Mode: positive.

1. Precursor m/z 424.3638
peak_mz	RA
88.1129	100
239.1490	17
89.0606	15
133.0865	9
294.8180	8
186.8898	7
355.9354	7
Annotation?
Best ion formula, uncertain: C22H50NO6+. Class: Organooxygen compounds. Confidence 0.86. Elutes at 366 s. CE 40.

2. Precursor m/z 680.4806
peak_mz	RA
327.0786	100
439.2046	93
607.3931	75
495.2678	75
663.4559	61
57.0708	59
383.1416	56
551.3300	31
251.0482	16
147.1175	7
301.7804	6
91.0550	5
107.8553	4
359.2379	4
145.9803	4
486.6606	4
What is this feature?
Best ion formula, uncertain: C42H67NO4P+. Class: Organic phosphoric acids and derivatives. Confidence 0.85. Elutes at 366 s. CE 40.
Fragment ions: m/z 57.0708 C4H9+ | m/z 91.0550 C7H7+ | m/z 147.1175 C11H15+ | m/z 251.0482 C12H12O4P+ | m/z 495.2678 C30H40O4P+ (C12H27N lost) | m/z 607.3931 C38H56O4P+ (C4H11N lost) | m/z 663.4559 C42H64O4P+ (NH3 lost)

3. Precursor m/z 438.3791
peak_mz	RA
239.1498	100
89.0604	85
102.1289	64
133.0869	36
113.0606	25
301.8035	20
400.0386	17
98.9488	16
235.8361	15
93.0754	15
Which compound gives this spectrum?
Best ion formula, uncertain: C23H52NO6+. Class: Organooxygen compounds. Confidence 0.75. Elutes at 366 s. CE 40.
Fragment ions: m/z 113.0606 C6H9O2+ | m/z 239.1498 C10H23O6+ (C13H29N lost)

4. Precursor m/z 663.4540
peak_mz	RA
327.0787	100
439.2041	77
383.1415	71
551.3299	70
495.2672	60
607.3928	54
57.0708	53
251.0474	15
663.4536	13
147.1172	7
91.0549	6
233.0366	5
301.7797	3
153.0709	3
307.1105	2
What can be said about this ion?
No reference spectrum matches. Formula candidates: C44H59N2O3+ (score 0.08, explains 84%). Fragments with one fitting formula: 91.0549 C7H7+. Elutes at 367 s. CE 40.

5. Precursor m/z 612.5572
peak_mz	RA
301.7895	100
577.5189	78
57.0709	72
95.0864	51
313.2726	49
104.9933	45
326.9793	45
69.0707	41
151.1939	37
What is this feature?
The ion is C37H74NO5+. Elutes at 367 s. CE 40.

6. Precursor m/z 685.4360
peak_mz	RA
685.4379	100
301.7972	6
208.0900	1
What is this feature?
The ion is C42H63NaO4P+. Another ion of the same compound would help confirm this. Elutes at 367 s. CE 40.

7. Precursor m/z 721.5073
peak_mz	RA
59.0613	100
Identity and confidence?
Best ion formula, uncertain: C44H70N2O4P+. Another ion of the same compound would help confirm this. Confidence 0.83. Elutes at 367 s. CE 40.
Fragment ions: m/z 59.0613 C2H7N2+

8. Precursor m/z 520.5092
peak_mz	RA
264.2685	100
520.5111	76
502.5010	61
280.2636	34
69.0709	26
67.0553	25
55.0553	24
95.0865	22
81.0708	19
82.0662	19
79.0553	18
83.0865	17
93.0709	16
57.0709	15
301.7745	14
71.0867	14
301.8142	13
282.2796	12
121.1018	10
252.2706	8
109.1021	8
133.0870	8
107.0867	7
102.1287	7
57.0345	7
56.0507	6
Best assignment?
The ion is C34H66NO2+. Confidence 0.99. Elutes at 367 s. CE 40.
Fragment ions: m/z 55.0553 C4H7+ | m/z 56.0507 C3H6N+ | m/z 57.0345 C3H5O+ | m/z 57.0709 C4H9+ | m/z 67.0553 C5H7+ | m/z 69.0709 C5H9+ | m/z 71.0867 C5H11+ | m/z 79.0553 C6H7+ | m/z 81.0708 C6H9+ | m/z 82.0662 C5H8N+ | m/z 83.0865 C6H11+ | m/z 93.0709 C7H9+ | m/z 95.0865 C7H11+ | m/z 102.1287 C6H16N+ | m/z 107.0867 C8H11+ | m/z 109.1021 C8H13+ | m/z 121.1018 C9H13+ | m/z 252.2706 C17H34N+ | m/z 502.5010 C34H64NO+ (H2O lost) | m/z 520.5111 precursor

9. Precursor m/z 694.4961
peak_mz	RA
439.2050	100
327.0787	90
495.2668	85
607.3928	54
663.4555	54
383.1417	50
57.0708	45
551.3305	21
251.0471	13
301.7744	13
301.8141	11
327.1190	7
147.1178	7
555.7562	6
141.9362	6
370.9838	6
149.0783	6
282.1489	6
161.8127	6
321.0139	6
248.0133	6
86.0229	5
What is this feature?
Best ion formula, uncertain: C43H69NO4P+. This scan alone may not settle the call. Elutes at 368 s. CE 40.

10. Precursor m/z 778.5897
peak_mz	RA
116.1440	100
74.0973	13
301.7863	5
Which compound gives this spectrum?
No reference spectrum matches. No formula scored well. Fragments with one fitting formula: 116.1440 C7H18N+, 74.0973 C4H12N+. Elutes at 368 s. CE 40.

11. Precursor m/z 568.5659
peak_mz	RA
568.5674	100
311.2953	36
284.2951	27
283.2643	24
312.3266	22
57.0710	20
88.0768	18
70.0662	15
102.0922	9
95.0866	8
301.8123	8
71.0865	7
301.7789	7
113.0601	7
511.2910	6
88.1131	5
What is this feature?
The ion is C36H74NO3+. Class: Fatty Acyls. Confidence 0.99. Elutes at 368 s. CE 40.
Fragment ions: m/z 57.0710 C4H9+ | m/z 71.0865 C5H11+ | m/z 95.0866 C7H11+ | m/z 113.0601 C6H9O2+ | m/z 283.2643 C18H35O2+ | m/z 568.5674 precursor

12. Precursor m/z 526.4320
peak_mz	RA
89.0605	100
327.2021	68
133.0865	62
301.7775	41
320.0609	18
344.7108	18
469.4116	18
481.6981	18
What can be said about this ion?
Likely formula C27H56O8 ([M+NH4]+, ion C27H60NO8+). Elutes at 369 s. CE 40.

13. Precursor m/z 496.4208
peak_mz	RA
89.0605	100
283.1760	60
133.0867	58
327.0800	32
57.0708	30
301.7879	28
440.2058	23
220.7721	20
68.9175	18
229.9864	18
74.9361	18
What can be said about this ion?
Likely formula C26H54O7 ([M+NH4]+, ion C26H58NO7+). Elutes at 370 s. CE 40.

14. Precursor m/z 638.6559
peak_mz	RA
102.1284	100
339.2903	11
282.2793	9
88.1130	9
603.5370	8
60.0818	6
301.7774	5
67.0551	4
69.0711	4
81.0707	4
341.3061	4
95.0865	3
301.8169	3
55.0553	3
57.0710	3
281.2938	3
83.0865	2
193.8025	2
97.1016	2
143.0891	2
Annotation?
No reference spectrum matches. Formula candidates: C40H84N3O2+ (score 0.34, explains 55%). Fragments with one fitting formula: 102.1284 C6H16N+, 88.1130 C5H14N+. Elutes at 370 s. CE 40.

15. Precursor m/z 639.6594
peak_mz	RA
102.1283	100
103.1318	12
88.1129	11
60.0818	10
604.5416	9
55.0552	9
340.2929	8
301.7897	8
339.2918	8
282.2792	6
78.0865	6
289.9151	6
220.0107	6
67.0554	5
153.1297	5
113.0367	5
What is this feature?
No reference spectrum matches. No formula scored well. Fragments with one fitting formula: 102.1283 C6H16N+, 88.1129 C5H14N+. Elutes at 370 s. CE 40.

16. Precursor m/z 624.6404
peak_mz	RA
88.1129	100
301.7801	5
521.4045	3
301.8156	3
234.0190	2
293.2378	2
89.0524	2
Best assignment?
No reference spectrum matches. Formula candidates: C39H82N3O2+ (score 0.16, explains 58%). Fragments with one fitting formula: 88.1129 C5H14N+. Elutes at 370 s. CE 40.

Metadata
Acquired on: Thermo Q Exactive HF hybrid Orbitrap
This injection: run type: blank
Dataset: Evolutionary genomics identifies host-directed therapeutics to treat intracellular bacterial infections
